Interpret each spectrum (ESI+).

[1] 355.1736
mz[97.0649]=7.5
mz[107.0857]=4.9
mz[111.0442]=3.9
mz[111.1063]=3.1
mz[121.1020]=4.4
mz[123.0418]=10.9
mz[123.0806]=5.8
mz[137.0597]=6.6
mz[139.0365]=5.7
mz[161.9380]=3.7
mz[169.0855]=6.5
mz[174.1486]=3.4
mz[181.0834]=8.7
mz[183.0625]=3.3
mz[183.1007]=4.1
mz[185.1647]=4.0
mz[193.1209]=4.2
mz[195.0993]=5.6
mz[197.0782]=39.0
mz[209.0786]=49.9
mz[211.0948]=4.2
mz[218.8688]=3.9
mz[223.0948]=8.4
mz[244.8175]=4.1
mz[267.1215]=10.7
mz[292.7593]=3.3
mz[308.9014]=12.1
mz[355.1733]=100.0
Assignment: Likely formula C16H28O7 ([M+Na]+, ion C16H28NaO7+). Confidence 0.83. tR 292 s.
Peak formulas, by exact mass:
m/z 97.0649 C6H9O+
m/z 107.0857 C8H11+
m/z 111.0442 C6H7O2+
m/z 123.0418 C5H8NaO2+
m/z 137.0597 C8H9O2+
m/z 139.0365 C5H8NaO3+
m/z 169.0855 C9H13O3+
m/z 181.0834 C8H14NaO3+
m/z 183.0625 C7H12NaO4+
m/z 193.1209 C10H18NaO2+
m/z 195.0993 C9H16NaO3+
m/z 197.0782 C8H14NaO4+
m/z 209.0786 C9H14NaO4+
m/z 211.0948 C9H16NaO4+
m/z 223.0948 C10H16NaO4+
m/z 267.1215 C12H20NaO5+
m/z 355.1733 C16H28NaO7+ precursor

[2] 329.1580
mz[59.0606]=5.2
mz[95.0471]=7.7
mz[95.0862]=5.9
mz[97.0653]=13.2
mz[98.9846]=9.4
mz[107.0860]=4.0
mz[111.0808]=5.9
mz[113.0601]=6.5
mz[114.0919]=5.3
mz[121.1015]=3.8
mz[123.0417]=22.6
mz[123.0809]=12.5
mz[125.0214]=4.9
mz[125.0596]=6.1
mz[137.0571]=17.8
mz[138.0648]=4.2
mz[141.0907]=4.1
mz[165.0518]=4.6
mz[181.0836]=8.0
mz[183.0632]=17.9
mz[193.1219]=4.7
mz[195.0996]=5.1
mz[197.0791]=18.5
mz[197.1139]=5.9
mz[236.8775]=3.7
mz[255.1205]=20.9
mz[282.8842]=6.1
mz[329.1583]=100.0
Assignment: Likely formula C14H26O7 ([M+Na]+, ion C14H26NaO7+). Confidence 0.76. tR 300 s.
Peak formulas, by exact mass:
m/z 95.0471 C4H8NaO+
m/z 95.0862 C7H11+
m/z 97.0653 C6H9O+
m/z 107.0860 C8H11+
m/z 111.0808 C7H11O+
m/z 113.0601 C6H9O2+
m/z 123.0417 C5H8NaO2+
m/z 125.0214 C4H6NaO3+
m/z 125.0596 C7H9O2+
m/z 137.0571 C6H10NaO2+
m/z 141.0907 C8H13O2+
m/z 165.0518 C7H10NaO3+
m/z 181.0836 C8H14NaO3+
m/z 183.0632 C7H12NaO4+
m/z 193.1219 C12H17O2+
m/z 195.0996 C9H16NaO3+
m/z 197.0791 C8H14NaO4+
m/z 255.1205 C11H20NaO5+
m/z 329.1583 C14H26NaO7+ precursor

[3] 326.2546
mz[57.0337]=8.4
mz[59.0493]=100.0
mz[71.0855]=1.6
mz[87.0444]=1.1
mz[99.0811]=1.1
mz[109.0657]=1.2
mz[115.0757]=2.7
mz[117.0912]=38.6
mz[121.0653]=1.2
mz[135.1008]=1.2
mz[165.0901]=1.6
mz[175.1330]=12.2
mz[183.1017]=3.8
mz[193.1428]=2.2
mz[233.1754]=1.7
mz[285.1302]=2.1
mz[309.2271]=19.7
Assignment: Tentatively PPG (5), CC(O)COC(C)COC(C)COC(C)COC(C)CO (C15H32O6, [M+NH4]+). Confidence 0.53. tR 300 s.
Peak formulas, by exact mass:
m/z 57.0337 C3H5O+
m/z 59.0493 C3H7O+
m/z 117.0912 C6H13O2+
m/z 175.1330 C9H19O3+
m/z 309.2271 C15H33O6+
Chance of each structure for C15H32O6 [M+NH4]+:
53% PPG (5), CC(O)COC(C)COC(C)COC(C)COC(C)CO
9% OCCCOCCCOCCCOCCCOCCCO
3% CC(O)COCC(C)OC(C)COCC(C)OC(C)CO
35% none of these

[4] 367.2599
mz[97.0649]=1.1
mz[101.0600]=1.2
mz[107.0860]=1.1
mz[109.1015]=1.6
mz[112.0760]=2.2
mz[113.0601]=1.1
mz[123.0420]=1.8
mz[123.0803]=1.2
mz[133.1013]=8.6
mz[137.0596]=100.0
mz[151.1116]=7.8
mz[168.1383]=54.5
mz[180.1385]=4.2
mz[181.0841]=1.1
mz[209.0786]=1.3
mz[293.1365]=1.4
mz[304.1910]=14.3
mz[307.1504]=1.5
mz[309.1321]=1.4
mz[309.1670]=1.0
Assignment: Likely formula C20H31NO4 ([M+NH4]+, ion C20H35N2O4+). Confidence 0.73. tR 301 s.
Peak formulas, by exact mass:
m/z 133.1013 C10H13+
m/z 137.0596 C8H9O2+
m/z 151.1116 C10H15O+
m/z 168.1383 C10H18NO+
m/z 180.1385 C11H18NO+
m/z 304.1910 C18H26NO3+

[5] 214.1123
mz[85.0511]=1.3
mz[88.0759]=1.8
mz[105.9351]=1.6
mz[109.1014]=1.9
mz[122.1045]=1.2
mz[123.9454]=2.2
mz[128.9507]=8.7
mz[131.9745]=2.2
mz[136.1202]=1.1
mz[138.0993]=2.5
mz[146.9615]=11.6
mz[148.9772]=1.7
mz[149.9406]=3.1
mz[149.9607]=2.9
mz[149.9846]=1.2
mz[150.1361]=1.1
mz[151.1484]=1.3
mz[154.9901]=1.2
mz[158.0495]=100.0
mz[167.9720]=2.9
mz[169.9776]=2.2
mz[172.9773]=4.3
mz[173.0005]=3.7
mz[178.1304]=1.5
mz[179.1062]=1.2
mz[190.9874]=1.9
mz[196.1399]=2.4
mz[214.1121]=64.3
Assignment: Tentatively CSc1nc(N)nc(NC(C)(C)C)n1 (C8H15N5S, [M+H]+). Confidence 0.60. tR 302 s.
Chance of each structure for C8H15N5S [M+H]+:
60% CSc1nc(N)nc(NC(C)(C)C)n1
40% none of these

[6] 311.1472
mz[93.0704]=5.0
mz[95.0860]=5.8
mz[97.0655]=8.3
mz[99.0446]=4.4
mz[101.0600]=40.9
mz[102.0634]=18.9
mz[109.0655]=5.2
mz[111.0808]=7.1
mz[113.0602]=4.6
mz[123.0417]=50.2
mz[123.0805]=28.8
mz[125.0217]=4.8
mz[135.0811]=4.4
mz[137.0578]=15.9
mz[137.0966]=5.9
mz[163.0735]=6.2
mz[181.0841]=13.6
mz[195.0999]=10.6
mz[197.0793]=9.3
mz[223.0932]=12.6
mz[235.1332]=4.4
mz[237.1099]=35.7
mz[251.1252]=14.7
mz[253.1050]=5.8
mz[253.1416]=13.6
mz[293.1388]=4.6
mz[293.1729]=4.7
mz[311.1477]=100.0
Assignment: Best ion formula, uncertain: C14H24NaO6+. This scan alone may not settle the call. Confidence 0.71. tR 302 s.
Peak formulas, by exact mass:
m/z 93.0704 C7H9+
m/z 95.0860 C7H11+
m/z 97.0655 C6H9O+
m/z 99.0446 C5H7O2+
m/z 101.0600 C5H9O2+
m/z 109.0655 C7H9O+
m/z 111.0808 C7H11O+
m/z 113.0602 C6H9O2+
m/z 123.0417 C5H8NaO2+
m/z 125.0217 C4H6NaO3+
m/z 135.0811 C9H11O+
m/z 137.0578 C6H10NaO2+
m/z 163.0735 C8H12NaO2+
m/z 181.0841 C8H14NaO3+
m/z 195.0999 C9H16NaO3+
m/z 197.0793 C8H14NaO4+
m/z 235.1332 C14H19O3+
m/z 237.1099 C11H18NaO4+
m/z 251.1252 C12H20NaO4+
m/z 253.1050 C11H18NaO5+
m/z 253.1416 C12H22NaO4+
m/z 311.1477 C14H24NaO6+ precursor

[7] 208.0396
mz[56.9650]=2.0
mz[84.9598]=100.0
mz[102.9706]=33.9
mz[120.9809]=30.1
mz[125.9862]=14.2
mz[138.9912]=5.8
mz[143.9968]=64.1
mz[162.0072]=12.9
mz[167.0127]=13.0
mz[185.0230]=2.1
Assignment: Probably not a sample metabolite as such: calcium adduct ion, CaC7H10N3O2+. Confidence 0.80. tR 303 s.

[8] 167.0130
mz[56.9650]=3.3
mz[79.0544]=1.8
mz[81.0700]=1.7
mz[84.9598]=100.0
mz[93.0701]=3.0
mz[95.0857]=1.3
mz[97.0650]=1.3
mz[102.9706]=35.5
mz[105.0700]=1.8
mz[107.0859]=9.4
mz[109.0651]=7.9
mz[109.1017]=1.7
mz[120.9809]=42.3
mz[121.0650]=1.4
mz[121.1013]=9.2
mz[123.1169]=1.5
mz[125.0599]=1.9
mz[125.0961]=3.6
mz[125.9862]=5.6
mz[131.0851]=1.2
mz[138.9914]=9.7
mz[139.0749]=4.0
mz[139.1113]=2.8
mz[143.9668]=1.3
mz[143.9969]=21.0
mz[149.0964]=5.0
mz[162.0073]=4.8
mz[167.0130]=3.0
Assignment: Likely inorganic or metal-containing ion. Confidence 0.80. tR 304 s.

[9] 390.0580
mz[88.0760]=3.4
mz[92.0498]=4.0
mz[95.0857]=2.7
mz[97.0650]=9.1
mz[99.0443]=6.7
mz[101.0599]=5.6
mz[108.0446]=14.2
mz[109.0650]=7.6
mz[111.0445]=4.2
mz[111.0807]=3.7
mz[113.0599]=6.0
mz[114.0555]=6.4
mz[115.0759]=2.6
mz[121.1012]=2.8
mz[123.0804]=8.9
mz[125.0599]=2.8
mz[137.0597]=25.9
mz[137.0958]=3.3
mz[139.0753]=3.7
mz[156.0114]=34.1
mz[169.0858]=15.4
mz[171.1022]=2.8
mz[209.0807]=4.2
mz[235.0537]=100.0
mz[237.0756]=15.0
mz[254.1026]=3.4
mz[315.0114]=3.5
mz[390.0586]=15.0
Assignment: Ranked ion formulas (unconfirmed): C17H16N3O4S2+ 0.81. Top candidate: [M+H]+ of C17H15N3O4S2. Assuming C17H16N3O4S2+: main product ions: 235.0537 C11H11N2O2S+, 209.0807 C11H13O4+, 156.0114 C6H6NO2S+, 137.0597 C8H9O2+, 114.0555 C5H8NO2+, 113.0599 C6H9O2+, 111.0445 C6H7O2+, 109.0650 C7H9O+, 108.0446 C6H6NO+, 101.0599 C5H9O2+, 99.0443 C5H7O2+, 97.0650 C6H9O+. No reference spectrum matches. tR 305 s.

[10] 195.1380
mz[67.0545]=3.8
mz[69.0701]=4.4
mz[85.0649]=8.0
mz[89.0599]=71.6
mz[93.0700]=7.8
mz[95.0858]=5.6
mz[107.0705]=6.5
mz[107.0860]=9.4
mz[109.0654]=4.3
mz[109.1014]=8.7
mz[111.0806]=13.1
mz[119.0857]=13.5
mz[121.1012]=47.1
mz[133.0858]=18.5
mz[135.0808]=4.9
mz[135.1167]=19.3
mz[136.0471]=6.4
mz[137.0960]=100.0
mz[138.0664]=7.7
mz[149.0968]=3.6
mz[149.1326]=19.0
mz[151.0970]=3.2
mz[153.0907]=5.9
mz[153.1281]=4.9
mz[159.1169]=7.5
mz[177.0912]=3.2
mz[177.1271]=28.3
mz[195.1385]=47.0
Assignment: Likely formula C12H18O2 ([M+H]+, ion C12H19O2+). Confidence 0.86. tR 305 s.
Peak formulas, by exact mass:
m/z 69.0701 C5H9+
m/z 85.0649 C5H9O+
m/z 93.0700 C7H9+
m/z 95.0858 C7H11+
m/z 107.0860 C8H11+
m/z 109.0654 C7H9O+
m/z 109.1014 C8H13+
m/z 111.0806 C7H11O+
m/z 119.0857 C9H11+
m/z 135.0808 C9H11O+
m/z 135.1167 C10H15+
m/z 149.1326 C11H17+
m/z 153.0907 C9H13O2+
m/z 153.1281 C10H17O+
m/z 159.1169 C12H15+
m/z 177.1271 C12H17O+
m/z 195.1385 C12H19O2+ precursor

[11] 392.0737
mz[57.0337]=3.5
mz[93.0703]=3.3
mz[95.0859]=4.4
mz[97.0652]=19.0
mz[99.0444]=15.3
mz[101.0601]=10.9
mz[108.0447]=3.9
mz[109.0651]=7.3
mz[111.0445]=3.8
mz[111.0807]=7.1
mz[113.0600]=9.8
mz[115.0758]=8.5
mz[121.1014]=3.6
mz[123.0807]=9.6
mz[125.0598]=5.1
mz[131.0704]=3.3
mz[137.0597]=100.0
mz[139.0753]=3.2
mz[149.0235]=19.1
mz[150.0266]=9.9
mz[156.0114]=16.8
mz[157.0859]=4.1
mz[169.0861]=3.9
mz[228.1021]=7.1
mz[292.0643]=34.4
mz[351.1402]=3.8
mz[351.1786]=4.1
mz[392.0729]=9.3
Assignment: Likely formula C17H17N3O4S2 ([M+H]+, ion C17H18N3O4S2+). Confidence 0.75. tR 308 s.
Peak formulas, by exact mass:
m/z 95.0859 C7H11+
m/z 97.0652 C6H9O+
m/z 99.0444 C5H7O2+
m/z 101.0601 C5H9O2+
m/z 109.0651 C7H9O+
m/z 111.0807 C7H11O+
m/z 113.0600 C6H9O2+
m/z 115.0758 C6H11O2+
m/z 125.0598 C7H9O2+
m/z 137.0597 C8H9O2+
m/z 149.0235 C8H5O3+
m/z 156.0114 C6H6NO2S+
m/z 157.0859 C8H13O3+
m/z 228.1021 C14H14NO2+
m/z 292.0643 C14H14NO4S+
m/z 392.0729 C17H18N3O4S2+ precursor
Chance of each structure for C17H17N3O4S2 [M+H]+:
38% COc1cccc(CNc2ccc(S(=O)(=O)Nc3nccs3)cc2)c1O
11% COc1ccc(O)c(CNc2ccc(S(=O)(=O)Nc3nccs3)cc2)c1
6% COc1ccc(CNc2ccc(S(=O)(=O)Nc3nccs3)cc2)c(O)c1
4% COc1cccc(O)c1CNc1ccc(S(=O)(=O)Nc2nccs2)cc1
4% COc1ccc(CNc2ccc(S(=O)(=O)Nc3nccs3)cc2)cc1O
37% none of these

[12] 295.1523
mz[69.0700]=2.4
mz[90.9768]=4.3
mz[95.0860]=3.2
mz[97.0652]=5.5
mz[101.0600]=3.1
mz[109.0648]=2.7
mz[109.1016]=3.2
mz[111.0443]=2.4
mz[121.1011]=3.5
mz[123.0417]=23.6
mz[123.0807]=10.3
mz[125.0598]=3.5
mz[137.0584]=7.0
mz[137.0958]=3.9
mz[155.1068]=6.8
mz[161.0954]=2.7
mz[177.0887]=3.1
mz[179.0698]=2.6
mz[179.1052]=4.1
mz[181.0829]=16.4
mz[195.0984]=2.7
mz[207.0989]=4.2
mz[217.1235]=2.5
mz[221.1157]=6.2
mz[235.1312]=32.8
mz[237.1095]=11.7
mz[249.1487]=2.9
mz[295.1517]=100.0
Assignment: Likely formula C14H24O5 ([M+Na]+, ion C14H24NaO5+). Confidence 0.72. tR 311 s.
Peak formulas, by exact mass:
m/z 69.0700 C5H9+
m/z 95.0860 C7H11+
m/z 97.0652 C6H9O+
m/z 101.0600 C5H9O2+
m/z 109.0648 C7H9O+
m/z 109.1016 C8H13+
m/z 111.0443 C6H7O2+
m/z 123.0417 C5H8NaO2+
m/z 125.0598 C7H9O2+
m/z 137.0584 C6H10NaO2+
m/z 155.1068 C9H15O2+
m/z 161.0954 C11H13O+
m/z 177.0887 C9H14NaO2+
m/z 179.1052 C9H16NaO2+
m/z 181.0829 C8H14NaO3+
m/z 207.0989 C10H16NaO3+
m/z 217.1235 C14H17O2+
m/z 221.1157 C11H18NaO3+
m/z 235.1312 C12H20NaO3+
m/z 237.1095 C11H18NaO4+
m/z 295.1517 C14H24NaO5+ precursor

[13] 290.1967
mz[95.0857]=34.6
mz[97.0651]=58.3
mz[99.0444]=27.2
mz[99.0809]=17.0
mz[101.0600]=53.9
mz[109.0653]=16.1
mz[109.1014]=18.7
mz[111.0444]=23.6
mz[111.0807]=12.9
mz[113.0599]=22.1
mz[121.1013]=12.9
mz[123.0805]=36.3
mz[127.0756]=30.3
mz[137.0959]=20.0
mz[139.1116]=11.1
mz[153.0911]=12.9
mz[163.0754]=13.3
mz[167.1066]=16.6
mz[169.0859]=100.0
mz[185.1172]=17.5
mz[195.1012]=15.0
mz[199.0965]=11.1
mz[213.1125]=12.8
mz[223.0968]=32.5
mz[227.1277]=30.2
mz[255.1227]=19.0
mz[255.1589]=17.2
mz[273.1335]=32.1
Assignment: Likely formula C14H24O5 ([M+NH4]+, ion C14H28NO5+). Confidence 0.87. tR 317 s.
Peak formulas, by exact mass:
m/z 95.0857 C7H11+
m/z 97.0651 C6H9O+
m/z 99.0444 C5H7O2+
m/z 99.0809 C6H11O+
m/z 101.0600 C5H9O2+
m/z 109.0653 C7H9O+
m/z 109.1014 C8H13+
m/z 111.0444 C6H7O2+
m/z 111.0807 C7H11O+
m/z 113.0599 C6H9O2+
m/z 127.0756 C7H11O2+
m/z 139.1116 C9H15O+
m/z 153.0911 C9H13O2+
m/z 185.1172 C10H17O3+
m/z 195.1012 C11H15O3+
m/z 213.1125 C11H17O4+
m/z 227.1277 C12H19O4+
m/z 255.1589 C14H23O4+

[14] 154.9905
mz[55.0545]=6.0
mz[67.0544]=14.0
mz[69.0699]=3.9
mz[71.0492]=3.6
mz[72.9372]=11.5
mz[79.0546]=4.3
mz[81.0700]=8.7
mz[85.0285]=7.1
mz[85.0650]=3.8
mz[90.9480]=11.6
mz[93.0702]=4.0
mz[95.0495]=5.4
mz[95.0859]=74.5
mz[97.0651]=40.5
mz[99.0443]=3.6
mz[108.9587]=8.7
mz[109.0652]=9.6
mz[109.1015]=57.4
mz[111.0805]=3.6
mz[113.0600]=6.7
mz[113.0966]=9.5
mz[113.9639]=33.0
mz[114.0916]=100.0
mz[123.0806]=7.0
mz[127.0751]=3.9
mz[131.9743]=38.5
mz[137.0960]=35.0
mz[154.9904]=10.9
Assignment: Probably not a sample metabolite as such: iron adduct ion, FeC4H7N2O+. This scan alone may not settle the call. Confidence 0.90. tR 323 s.

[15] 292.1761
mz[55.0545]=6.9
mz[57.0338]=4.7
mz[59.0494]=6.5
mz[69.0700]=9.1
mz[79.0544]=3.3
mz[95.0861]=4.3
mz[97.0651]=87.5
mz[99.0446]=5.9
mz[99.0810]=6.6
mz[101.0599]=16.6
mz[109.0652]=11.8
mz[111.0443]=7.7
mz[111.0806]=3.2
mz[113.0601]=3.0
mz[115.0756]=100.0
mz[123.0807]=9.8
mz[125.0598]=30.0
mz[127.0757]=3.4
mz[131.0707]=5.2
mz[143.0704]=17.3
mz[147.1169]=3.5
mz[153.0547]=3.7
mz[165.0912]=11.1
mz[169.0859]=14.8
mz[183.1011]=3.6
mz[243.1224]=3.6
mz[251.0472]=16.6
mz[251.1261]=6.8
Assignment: Likely formula C13H22O6 ([M+NH4]+, ion C13H26NO6+). Confidence 0.87. tR 325 s.
Peak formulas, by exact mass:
m/z 55.0545 C4H7+
m/z 57.0338 C3H5O+
m/z 59.0494 C3H7O+
m/z 69.0700 C5H9+
m/z 95.0861 C7H11+
m/z 97.0651 C6H9O+
m/z 99.0446 C5H7O2+
m/z 99.0810 C6H11O+
m/z 101.0599 C5H9O2+
m/z 109.0652 C7H9O+
m/z 111.0443 C6H7O2+
m/z 115.0756 C6H11O2+
m/z 125.0598 C7H9O2+
m/z 131.0707 C6H11O3+
m/z 143.0704 C7H11O3+
m/z 165.0912 C10H13O2+

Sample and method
Acquired on: Q Exactive
Method: positive mode, Q Exactive, MS2 DDA
Run type: blank
Dataset: DOM LCMS Interlab Ring Trial - Lab 2
Tags: Interlab DOM LCMS ring trial
Accession: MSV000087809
